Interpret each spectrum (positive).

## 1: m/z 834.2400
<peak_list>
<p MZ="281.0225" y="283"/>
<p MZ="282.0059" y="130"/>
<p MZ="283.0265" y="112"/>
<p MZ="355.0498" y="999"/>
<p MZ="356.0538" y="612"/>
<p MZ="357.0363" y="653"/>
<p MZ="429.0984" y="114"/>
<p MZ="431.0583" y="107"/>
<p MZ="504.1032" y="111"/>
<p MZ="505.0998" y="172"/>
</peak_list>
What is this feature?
Likely siloxane background ion. A better scan would help confirm this. (p = 0.93). RT 3865 s.

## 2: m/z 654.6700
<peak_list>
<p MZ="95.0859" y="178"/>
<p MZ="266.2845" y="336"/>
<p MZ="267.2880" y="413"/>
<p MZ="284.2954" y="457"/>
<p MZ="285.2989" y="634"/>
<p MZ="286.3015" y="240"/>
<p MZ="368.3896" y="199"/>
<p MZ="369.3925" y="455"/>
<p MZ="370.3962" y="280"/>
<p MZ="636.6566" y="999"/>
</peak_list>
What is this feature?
Small ions: 95.0859 C7H11+. RT 3940 s.

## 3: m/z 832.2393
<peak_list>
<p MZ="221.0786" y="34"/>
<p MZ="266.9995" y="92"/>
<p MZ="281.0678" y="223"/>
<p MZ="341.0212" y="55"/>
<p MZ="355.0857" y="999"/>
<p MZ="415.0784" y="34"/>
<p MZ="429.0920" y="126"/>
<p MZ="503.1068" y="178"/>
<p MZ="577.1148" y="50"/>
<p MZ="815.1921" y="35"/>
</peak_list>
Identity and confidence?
Likely siloxane background ion. A better scan would help confirm this. (p = 0.93). RT 3864 s.

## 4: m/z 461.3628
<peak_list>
<p MZ="100.1122" y="44"/>
<p MZ="103.0753" y="27"/>
<p MZ="129.0839" y="24"/>
<p MZ="149.0235" y="999" assignment="C8H5O3+"/>
<p MZ="212.8633" y="29"/>
<p MZ="255.1201" y="38"/>
<p MZ="387.1713" y="62"/>
<p MZ="414.4542" y="28"/>
<p MZ="430.8976" y="26"/>
<p MZ="455.9951" y="27"/>
</peak_list>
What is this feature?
Ion C29H49O4+, likely [M+H]+ of C29H48O4; structure open. Likely class: Benzene and substituted derivatives. (p = 0.91). RT 3973 s.
Ranked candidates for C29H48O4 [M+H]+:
- 1-O-decyl 2-O-undecyl benzene-1,2-dicarboxylate, CCCCCCCCCCCOC(=O)c1ccccc1C(=O)OCCCCCCCCCC, p=16%
- 2-henicosoxycarbonylbenzoic acid, CCCCCCCCCCCCCCCCCCCCCOC(=O)c1ccccc1C(=O)O, p=10%
- 2-O-heptan-2-yl 1-O-tetradecyl benzene-1,2-dicarboxylate, CCCCCCCCCCCCCCOC(=O)c1ccccc1C(=O)OC(C)CCCCC, p=3%
- something else, p=71%

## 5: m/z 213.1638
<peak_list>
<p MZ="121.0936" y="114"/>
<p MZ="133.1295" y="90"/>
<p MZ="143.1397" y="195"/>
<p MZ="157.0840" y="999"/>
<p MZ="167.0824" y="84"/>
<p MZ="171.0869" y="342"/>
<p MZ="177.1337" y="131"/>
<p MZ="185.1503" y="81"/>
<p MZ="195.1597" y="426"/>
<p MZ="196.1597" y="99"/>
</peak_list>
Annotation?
Ion formula C16H21+; adduct and structure open. A better scan would help confirm this. Much of the strong signal is not assigned to this ion. RT 3934 s.

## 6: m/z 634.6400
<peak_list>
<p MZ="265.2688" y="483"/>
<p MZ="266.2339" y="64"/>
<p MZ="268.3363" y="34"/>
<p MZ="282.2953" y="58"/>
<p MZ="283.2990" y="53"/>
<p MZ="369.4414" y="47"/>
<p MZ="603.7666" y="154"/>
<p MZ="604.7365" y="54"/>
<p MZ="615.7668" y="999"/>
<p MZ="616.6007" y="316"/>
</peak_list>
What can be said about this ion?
Ion formula C42H82NO2+; adduct and structure open. The selected precursor is its M+2 isotope peak. RT 3897 s.

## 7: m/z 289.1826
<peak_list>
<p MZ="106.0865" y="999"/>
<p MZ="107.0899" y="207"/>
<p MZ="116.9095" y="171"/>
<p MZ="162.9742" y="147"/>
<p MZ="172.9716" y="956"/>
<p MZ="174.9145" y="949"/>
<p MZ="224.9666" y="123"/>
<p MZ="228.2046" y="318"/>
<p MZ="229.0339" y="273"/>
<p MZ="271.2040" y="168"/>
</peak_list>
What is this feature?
No confident match or formula. RT 3944 s.

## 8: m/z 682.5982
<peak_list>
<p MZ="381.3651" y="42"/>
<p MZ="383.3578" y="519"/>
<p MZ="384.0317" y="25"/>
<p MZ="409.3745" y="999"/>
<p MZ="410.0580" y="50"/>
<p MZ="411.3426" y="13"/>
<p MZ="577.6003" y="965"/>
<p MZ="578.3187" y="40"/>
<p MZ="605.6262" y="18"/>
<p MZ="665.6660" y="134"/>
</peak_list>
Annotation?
Ion formula C41H80NO6+; adduct and structure open. A better scan would help confirm this. RT 3857 s.

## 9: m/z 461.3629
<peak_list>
<p MZ="94.8716" y="25"/>
<p MZ="100.1120" y="47"/>
<p MZ="137.0966" y="29"/>
<p MZ="143.8655" y="23"/>
<p MZ="149.0234" y="999" assignment="C8H5O3+"/>
<p MZ="155.8246" y="23"/>
<p MZ="177.0335" y="26"/>
<p MZ="250.7445" y="21"/>
<p MZ="255.1195" y="57"/>
<p MZ="389.2536" y="69"/>
</peak_list>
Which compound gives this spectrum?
Ion C29H49O4+, likely [M+H]+ of C29H48O4; structure open. (p = 0.89). RT 3892 s.
Ranked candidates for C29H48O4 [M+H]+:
- 1-O-decyl 2-O-undecyl benzene-1,2-dicarboxylate, CCCCCCCCCCCOC(=O)c1ccccc1C(=O)OCCCCCCCCCC, p=16%
- 2-henicosoxycarbonylbenzoic acid, CCCCCCCCCCCCCCCCCCCCCOC(=O)c1ccccc1C(=O)O, p=10%
- 2-O-heptan-2-yl 1-O-tetradecyl benzene-1,2-dicarboxylate, CCCCCCCCCCCCCCOC(=O)c1ccccc1C(=O)OC(C)CCCCC, p=3%
- something else, p=71%

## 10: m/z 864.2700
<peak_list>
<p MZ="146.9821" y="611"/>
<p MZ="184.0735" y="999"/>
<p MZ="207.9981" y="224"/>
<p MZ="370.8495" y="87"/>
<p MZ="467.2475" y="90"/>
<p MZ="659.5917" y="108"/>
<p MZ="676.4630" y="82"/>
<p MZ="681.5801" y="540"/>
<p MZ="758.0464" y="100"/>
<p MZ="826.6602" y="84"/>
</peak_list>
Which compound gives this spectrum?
Unassigned. RT 3872 s.

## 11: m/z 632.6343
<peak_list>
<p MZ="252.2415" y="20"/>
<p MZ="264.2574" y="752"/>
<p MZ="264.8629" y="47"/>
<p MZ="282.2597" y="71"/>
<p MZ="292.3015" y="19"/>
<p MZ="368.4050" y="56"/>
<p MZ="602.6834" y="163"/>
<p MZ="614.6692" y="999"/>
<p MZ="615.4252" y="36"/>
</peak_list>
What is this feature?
Ion formula C42H82NO2+; adduct and structure open. A better scan would help confirm this. Much of the strong signal is not assigned to this ion. RT 3895 s.

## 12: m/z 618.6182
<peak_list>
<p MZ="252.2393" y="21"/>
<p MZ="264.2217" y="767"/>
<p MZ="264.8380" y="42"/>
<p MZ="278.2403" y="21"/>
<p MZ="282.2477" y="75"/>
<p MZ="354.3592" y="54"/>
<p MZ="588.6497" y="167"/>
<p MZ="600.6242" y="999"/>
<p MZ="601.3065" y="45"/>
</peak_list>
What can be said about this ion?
Ion formula C41H80NO2+; adduct and structure open. A better scan would help confirm this. Much of the strong signal is not assigned to this ion. RT 3842 s.

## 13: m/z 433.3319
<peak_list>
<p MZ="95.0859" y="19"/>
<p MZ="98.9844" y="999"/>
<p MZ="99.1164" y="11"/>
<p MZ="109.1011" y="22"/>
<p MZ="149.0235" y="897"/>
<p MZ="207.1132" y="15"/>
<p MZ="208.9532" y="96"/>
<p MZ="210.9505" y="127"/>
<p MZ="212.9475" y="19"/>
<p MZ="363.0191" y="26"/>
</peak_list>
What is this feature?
Best ion formula, uncertain: C27H45O4+. Much of the strong signal is not assigned to this ion. RT 3929 s.

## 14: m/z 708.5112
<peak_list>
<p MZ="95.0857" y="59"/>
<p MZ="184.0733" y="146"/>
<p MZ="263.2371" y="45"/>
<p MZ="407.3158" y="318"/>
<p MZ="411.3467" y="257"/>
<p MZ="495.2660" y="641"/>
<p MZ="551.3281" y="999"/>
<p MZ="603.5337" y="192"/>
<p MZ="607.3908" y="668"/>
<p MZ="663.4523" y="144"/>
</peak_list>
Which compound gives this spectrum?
Losses from the precursor: C2H7N to 663.4523. Small ions: 95.0857 C7H11+. RT 3891 s.

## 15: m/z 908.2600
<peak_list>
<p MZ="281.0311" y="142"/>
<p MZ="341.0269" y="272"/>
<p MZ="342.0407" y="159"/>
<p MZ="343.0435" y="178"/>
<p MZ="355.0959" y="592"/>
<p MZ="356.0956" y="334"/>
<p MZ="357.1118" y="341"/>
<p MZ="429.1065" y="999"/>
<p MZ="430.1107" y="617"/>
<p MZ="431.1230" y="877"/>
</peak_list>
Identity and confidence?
Likely siloxane background ion. A better scan would help confirm this. (p = 0.93). RT 3952 s.

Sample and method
Organism: Mus musculus
Mass spectrometer: LTQ Orbitrap Velos
Sample metadata: time: 4 days; material: lung; method: lipidomics LC-MS/MS positive mode, LTQ Orbitrap Velos
Title: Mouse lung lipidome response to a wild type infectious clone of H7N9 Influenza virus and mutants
